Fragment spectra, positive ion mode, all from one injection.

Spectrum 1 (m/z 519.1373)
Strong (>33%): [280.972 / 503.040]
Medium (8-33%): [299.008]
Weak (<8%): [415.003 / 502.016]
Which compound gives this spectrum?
Reads as siloxane background ion. A better scan would help confirm this. tR 668 s.

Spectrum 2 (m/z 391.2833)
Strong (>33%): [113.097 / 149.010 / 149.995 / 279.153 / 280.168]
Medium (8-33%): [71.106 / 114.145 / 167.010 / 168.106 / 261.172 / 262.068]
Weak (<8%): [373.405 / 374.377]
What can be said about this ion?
Best ion formula, uncertain: C24H39O4+. Some main peaks are unassigned, so the spectrum may be mixed. tR 672 s.

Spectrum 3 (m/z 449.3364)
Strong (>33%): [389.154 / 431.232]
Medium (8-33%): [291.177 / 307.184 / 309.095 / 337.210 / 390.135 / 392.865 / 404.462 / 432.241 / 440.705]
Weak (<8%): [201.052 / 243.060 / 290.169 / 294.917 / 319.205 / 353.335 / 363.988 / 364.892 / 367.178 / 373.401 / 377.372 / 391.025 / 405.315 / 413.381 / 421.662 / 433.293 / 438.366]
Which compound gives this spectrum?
Best ion formula, uncertain: C26H45N2O4+. A better scan would help confirm this. Some main peaks are unassigned, so the spectrum may be mixed. tR 684 s.

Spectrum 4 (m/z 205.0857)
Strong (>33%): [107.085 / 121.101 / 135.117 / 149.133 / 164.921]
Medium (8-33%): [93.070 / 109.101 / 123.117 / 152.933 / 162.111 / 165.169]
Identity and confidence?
Best ion formula, uncertain: C12H13O3+. The call may need more than this one scan. tR 686 s.

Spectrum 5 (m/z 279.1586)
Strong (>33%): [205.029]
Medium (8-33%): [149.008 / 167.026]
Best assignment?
Best ion formula, uncertain: C16H23O4+. Some main peaks are unassigned, so the spectrum may be mixed. tR 689 s.

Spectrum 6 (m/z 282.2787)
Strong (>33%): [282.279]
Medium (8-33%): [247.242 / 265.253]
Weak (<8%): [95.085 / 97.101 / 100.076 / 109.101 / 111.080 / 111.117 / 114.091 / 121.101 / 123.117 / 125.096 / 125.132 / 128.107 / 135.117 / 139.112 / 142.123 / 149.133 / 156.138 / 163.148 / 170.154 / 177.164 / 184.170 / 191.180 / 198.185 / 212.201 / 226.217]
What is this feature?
Mass differences fit NH3 to 265.253, H2O + NH3 to 247.242. A weak lead: FA 18:1 amide, C18H35NO, [M+H]+. tR 699 s.

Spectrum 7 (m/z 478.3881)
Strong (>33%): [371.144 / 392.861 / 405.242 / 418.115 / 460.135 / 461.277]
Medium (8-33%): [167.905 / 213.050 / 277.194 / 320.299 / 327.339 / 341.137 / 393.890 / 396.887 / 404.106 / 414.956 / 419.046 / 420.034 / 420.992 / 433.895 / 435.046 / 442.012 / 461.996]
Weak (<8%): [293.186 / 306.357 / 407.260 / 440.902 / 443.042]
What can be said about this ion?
Best ion formula, uncertain: C29H52NO4+. Some main peaks are unassigned, so the spectrum may be mixed. tR 703 s.

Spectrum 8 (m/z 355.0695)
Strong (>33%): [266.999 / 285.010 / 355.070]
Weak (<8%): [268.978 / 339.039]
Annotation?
Reads as siloxane background ion. tR 708 s.

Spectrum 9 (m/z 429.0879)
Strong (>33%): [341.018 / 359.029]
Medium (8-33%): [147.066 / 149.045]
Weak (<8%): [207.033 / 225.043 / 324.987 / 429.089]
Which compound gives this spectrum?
Reads as siloxane background ion. tR 710 s.

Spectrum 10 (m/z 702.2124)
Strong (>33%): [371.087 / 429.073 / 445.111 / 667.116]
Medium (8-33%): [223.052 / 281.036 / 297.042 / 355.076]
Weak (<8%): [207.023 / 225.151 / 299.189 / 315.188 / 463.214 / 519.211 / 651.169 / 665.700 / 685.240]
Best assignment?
Reads as siloxane background ion. A better scan would help confirm this. tR 713 s.

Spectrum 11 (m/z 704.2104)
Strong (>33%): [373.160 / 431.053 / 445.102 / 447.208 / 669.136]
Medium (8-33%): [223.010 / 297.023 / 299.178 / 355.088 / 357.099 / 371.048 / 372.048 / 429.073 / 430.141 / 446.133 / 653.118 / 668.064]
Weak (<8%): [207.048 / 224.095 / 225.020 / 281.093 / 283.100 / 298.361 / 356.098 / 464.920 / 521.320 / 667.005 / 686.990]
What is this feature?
Reads as siloxane background ion. A better scan would help confirm this. tR 714 s.

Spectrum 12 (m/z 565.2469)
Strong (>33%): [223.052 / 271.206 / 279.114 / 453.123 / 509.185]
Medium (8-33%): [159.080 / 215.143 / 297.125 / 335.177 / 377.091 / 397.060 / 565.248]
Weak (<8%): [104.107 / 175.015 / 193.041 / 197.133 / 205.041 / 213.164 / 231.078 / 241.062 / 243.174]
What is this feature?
Mass differences fit C4H8 to 509.185. Best ion formula, uncertain: C29H43O7P2+. tR 720 s.

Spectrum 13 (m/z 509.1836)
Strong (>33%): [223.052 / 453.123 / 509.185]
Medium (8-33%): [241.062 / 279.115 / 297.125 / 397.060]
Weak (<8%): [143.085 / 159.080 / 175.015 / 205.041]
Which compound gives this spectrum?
Reads as metal adduct ion. tR 722 s.

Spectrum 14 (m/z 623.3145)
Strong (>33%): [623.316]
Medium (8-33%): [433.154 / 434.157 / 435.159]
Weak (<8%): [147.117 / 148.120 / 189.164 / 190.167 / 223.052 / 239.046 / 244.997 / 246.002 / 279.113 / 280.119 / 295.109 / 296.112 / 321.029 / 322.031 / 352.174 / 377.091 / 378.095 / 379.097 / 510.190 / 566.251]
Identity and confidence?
Best ion formula, uncertain: C33H51O7P2+. What was isolated is the M+2 isotope of that ion. tR 729 s.

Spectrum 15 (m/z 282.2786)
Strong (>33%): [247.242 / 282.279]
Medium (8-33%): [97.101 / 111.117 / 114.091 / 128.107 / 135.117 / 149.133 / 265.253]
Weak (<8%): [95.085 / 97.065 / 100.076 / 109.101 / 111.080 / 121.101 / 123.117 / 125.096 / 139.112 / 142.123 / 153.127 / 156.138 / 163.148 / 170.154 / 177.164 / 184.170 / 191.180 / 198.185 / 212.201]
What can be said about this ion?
Mass differences fit NH3 to 265.253, H2O + NH3 to 247.242. A weak lead: FA 18:1 amide, C18H35NO, [M+H]+. tR 737 s.

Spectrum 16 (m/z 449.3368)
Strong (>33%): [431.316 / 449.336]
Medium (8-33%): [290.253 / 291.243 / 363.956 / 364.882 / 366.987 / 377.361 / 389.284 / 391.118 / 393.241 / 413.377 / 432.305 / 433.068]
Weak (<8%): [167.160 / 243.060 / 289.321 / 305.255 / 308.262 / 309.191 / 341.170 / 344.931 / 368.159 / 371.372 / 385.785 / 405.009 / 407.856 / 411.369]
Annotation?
Best ion formula, uncertain: C26H45N2O4+. A better scan would help confirm this. tR 743 s.

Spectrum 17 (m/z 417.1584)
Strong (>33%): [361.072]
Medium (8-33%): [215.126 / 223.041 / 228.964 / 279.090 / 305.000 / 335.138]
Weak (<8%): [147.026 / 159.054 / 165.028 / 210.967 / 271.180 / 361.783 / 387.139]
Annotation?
Best ion formula, uncertain: C19H31O6P2+. A better scan would help confirm this. Some main peaks are unassigned, so the spectrum may be mixed. tR 750 s.

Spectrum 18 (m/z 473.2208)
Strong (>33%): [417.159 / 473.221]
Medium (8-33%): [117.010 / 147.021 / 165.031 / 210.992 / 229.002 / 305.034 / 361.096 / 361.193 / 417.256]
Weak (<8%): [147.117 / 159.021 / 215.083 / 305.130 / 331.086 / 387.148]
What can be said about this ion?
Mass differences fit C4H8 to 417.159. By mass alone: 147.117 C11H15+. No confident formula. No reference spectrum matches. tR 751 s.

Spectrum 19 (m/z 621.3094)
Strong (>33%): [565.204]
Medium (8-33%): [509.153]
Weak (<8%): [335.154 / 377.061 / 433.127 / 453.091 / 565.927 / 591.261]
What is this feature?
Ion formula C33H51O7P2+; adduct and structure open. A better scan would help confirm this. Some main peaks are unassigned, so the spectrum may be mixed. tR 767 s.

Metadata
Organism or sample type: Homo sapiens
Preparation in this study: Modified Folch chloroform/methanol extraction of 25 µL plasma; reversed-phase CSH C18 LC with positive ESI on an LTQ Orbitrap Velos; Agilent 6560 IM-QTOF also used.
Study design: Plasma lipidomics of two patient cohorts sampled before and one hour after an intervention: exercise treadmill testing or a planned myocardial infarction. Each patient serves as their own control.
This injection: extract: modified Folch chloroform/methanol; method: LC-MS positive mode, Orbitrap Velos, CSH column; material: plasma
Study: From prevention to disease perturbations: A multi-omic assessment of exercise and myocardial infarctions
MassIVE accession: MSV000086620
